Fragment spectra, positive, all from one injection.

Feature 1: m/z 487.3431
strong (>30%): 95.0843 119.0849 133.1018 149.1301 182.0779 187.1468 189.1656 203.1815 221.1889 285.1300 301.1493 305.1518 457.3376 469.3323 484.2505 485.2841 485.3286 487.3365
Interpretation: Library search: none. No formula scored well. Losses from the precursor: H2O to 469.3323. Small ions: 133.1018 C10H13+, 119.0849 C9H11+. Eluted at 4.0 min.

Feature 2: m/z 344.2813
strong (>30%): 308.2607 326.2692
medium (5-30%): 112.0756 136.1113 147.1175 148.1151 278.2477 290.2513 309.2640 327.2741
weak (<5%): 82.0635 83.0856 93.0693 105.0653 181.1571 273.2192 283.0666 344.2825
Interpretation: Composition C19H38NO4+; not identified further. A better scan would help confirm this. Eluted at 4.1 min.

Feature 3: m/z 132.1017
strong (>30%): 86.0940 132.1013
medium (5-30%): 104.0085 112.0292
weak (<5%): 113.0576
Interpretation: Tentative composition C6H14NO2+. Eluted at 4.1 min.

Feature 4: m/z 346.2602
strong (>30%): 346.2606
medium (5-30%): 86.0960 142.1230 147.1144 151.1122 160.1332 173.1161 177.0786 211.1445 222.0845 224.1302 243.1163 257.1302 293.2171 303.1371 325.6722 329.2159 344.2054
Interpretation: Tentative composition C18H36NO5+. The call may need more than this one scan. Eluted at 4.0 min.

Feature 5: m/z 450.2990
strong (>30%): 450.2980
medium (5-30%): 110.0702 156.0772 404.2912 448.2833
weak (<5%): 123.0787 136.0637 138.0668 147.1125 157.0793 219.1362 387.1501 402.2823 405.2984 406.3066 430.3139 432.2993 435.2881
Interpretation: Tentative composition C24H40N3O5+. A better scan would help confirm this. Eluted at 4.2 min.

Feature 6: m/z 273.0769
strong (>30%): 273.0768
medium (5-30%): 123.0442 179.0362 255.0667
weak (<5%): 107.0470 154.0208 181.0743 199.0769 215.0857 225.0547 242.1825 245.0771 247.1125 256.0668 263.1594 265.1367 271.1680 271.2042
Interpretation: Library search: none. No formula scored well. Losses from the precursor: H2O to 255.0667, C2H2O3 to 199.0769. Small ions: 123.0442 C7H7O2+. Eluted at 4.2 min.

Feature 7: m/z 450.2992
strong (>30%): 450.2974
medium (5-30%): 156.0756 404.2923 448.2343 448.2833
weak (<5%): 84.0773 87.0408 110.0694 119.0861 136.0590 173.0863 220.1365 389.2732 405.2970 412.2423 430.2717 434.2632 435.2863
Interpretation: Tentative composition C24H40N3O5+. A better scan would help confirm this. Eluted at 4.1 min.

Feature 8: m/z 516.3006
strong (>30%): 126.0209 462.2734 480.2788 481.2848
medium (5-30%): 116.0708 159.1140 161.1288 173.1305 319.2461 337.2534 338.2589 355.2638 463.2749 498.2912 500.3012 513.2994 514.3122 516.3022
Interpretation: [M+H]+ of C26H45NO7S; best candidate, uncertain: taurohyocholic acid, CC(CCC(=O)NCCS(=O)(=O)O)C1CCC2C3C(O)C(O)C4CC(O)CCC4(C)C3CCC12C. Class: Steroids and steroid derivatives. Eluted at 4.1 min.
Annotated peaks: 116.0708 = C5H10NO2+; 319.2461 = C21H35S+; 337.2534 = C24H33O+; 355.2638 = C24H35O2+; 480.2788 = C26H42NO5S+; 498.2912 = C26H44NO6S+; 516.3022 = C26H46NO7S+ precursor
Structure candidates for C26H45NO7S [M+H]+, most likely first: taurohyocholic acid, CC(CCC(=O)NCCS(=O)(=O)O)C1CCC2C3C(O)C(O)C4CC(O)CCC4(C)C3CCC12C (0.54); CC(CCC(=O)NCCS(=O)(=O)O)C1CCC2C3CC(O)C4CC(O)CCC4(C)C3CC(O)C12C (0.07); CC(CCC(=O)NCCS(=O)(=O)O)C1CCC2C3(O)CCC4CC(O)CCC4(C)C3CC(O)C12C (0.05); not listed (0.34)

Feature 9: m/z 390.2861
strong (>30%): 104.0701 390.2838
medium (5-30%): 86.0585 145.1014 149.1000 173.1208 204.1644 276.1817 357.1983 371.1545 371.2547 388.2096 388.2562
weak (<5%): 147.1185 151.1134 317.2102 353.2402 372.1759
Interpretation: Tentative composition C20H40NO6+. Eluted at 4.1 min.
Annotated peaks: 104.0701 = C4H10NO2+; 145.1014 = C11H13+; 173.1208 = C12H15N+•; 276.1817 = C13H26NO5+; 390.2838 = C20H40NO6+ precursor

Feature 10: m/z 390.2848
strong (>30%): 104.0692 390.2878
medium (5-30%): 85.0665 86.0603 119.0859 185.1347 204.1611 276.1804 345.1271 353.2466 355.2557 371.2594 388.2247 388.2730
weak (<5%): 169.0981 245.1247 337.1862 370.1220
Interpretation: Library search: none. No formula scored well. Small ions: 119.0859 C9H11+, 86.0603 C4H8NO+. Eluted at 4.0 min.

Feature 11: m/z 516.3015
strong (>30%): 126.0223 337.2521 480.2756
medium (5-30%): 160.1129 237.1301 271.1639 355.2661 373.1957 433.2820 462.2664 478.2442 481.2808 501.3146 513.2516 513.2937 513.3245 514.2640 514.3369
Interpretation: Composition C26H46NO7S+; not identified further. Eluted at 4.0 min.

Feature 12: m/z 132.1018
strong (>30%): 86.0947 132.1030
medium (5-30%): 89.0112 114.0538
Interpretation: Tentative composition C6H14NO2+. Eluted at 4.1 min.

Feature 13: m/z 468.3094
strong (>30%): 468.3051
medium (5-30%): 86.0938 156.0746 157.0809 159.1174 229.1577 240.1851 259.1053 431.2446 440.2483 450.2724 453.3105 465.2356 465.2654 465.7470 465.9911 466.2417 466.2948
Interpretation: Tentative composition C24H42N3O6+. A better scan would help confirm this. Eluted at 4.0 min.

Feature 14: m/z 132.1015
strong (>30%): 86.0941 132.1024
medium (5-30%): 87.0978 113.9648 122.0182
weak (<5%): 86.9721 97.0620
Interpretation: Composition C6H14NO2+; not identified further. A better scan would help confirm this. Eluted at 4.1 min.

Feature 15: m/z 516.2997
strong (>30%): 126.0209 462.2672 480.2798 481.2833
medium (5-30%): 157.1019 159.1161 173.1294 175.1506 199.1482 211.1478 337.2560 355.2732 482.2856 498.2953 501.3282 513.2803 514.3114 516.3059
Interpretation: Ion C26H46NO7S+, likely [M+H]+ of C26H45NO7S; structure open. Class: Steroids and steroid derivatives. Eluted at 4.0 min.
Annotated peaks: 157.1019 = C12H13+; 159.1161 = C12H15+; 199.1482 = C15H19+; 211.1478 = C16H19+; 337.2560 = C21H37OS+; 462.2672 = C26H40NO4S+; 480.2798 = C26H42NO5S+
Structure candidates for C26H45NO7S [M+H]+, most likely first: taurohyocholic acid, CC(CCC(=O)NCCS(=O)(=O)O)C1CCC2C3C(O)C(O)C4CC(O)CCC4(C)C3CCC12C (0.14); CC(CCC(=O)NCCS(=O)(=O)O)C1CCC2C3(O)CCC4CC(O)CCC4(C)C3CC(O)C12C (0.09); not listed (0.77)

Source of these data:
Sample origin: Mus musculus
Acquired on: maXis
Preparation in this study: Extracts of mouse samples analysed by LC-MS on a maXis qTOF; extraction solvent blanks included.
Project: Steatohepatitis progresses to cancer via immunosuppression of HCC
Keywords: HCC, NAFLD, NASH
